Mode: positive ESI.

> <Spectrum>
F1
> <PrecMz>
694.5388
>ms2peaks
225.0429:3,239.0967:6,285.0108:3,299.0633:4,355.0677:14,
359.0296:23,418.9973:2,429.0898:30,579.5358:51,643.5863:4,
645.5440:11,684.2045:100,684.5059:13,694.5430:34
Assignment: The ion is C37H77NO8P+. Some main peaks are unassigned, so the spectrum may be mixed. It comes off at 482 s.

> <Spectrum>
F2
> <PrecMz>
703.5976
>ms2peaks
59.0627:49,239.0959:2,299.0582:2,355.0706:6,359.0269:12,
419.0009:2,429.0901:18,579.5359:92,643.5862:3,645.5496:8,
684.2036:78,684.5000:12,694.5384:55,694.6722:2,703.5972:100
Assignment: The ion is C43H79N2O5+. Another ion of the same compound would help confirm this. Some main peaks are unassigned, so the spectrum may be mixed. It comes off at 482 s.

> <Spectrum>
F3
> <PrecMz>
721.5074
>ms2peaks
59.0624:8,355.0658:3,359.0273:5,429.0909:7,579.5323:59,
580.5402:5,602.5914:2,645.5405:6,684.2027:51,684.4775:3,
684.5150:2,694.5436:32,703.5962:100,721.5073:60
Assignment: Tentative composition C44H70N2O4P+. Another ion of the same compound would help confirm this. Some main peaks are unassigned, so the spectrum may be mixed. It comes off at 482 s.

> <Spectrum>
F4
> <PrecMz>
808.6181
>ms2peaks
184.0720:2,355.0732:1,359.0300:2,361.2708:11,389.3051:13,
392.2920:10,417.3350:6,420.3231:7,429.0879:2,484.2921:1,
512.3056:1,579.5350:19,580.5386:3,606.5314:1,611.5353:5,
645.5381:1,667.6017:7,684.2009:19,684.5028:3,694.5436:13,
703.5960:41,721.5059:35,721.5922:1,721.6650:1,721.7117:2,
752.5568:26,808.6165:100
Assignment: Tentative composition C47H87NO7P+. (p = 0.59). It comes off at 482 s.
Assigned peaks: 184.0720 C5H15NO4P+; 361.2708 C23H37O3+; 389.3051 C25H41O3+; 417.3350 C27H45O3+; 579.5350 C37H71O4+; 611.5353 C41H71O3+; 667.6017 C45H79O3+; 703.5960 C41H84O6P+; 752.5568 C43H79NO7P+ (loss of C4H8); 808.6165 C47H87NO7P+ precursor

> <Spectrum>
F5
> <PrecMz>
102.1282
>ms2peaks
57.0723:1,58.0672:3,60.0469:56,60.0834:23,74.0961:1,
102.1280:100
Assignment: Tentative composition C6H16N+. It comes off at 483 s.

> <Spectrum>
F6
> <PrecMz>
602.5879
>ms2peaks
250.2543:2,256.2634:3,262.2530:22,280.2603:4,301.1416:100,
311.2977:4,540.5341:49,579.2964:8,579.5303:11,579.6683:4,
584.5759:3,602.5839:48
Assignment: Tentative composition C40H76NO2+. A better scan would help confirm this. Some main peaks are unassigned, so the spectrum may be mixed. It comes off at 484 s.

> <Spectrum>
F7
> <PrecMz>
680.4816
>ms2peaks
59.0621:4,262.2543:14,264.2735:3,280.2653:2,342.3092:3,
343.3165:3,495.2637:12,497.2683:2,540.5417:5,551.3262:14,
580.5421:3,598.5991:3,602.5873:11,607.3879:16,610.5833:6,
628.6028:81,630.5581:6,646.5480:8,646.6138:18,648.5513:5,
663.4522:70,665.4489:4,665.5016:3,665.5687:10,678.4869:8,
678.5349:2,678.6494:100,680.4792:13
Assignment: Tentative composition C42H67NO4P+. A better scan would help confirm this. Some main peaks are unassigned, so the spectrum may be mixed. It comes off at 485 s.

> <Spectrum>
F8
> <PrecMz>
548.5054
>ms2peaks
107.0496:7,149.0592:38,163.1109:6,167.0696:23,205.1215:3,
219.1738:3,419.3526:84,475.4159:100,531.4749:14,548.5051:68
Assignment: [M+NH4]+ of C35H62O3; probably Irganox 1076, CCCCCCCCCCCCCCCCCCOC(=O)CCc1cc(C(C)(C)C)c(O)c(C(C)(C)C)c1 or a near isomer. Class: Fatty Acyls. (p = 0.77). It comes off at 486 s.
Candidates for C35H62O3 [M+NH4]+, with the chance of each: Irganox 1076, CCCCCCCCCCCCCCCCCCOC(=O)CCc1cc(C(C)(C)C)c(O)c(C(C)(C)C)c1 (0.77); octadecyl 3-(2,3-ditert-butyl-4-hydroxyphenyl)propanoate, CCCCCCCCCCCCCCCCCCOC(=O)CCc1ccc(O)c(C(C)(C)C)c1C(C)(C)C (0.03); other (0.20)
Assigned peaks: 107.0496 C7H7O+; 149.0592 C9H9O2+; 163.1109 C11H15O+; 167.0696 C9H11O3+; 419.3526 C27H47O3+; 475.4159 C31H55O3+ (loss of C4H11N); 531.4749 C35H63O3+ (loss of NH3); 548.5051 C35H66NO3+ precursor

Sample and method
Run type: pooled QC
Method: QTOF positive mode
Project: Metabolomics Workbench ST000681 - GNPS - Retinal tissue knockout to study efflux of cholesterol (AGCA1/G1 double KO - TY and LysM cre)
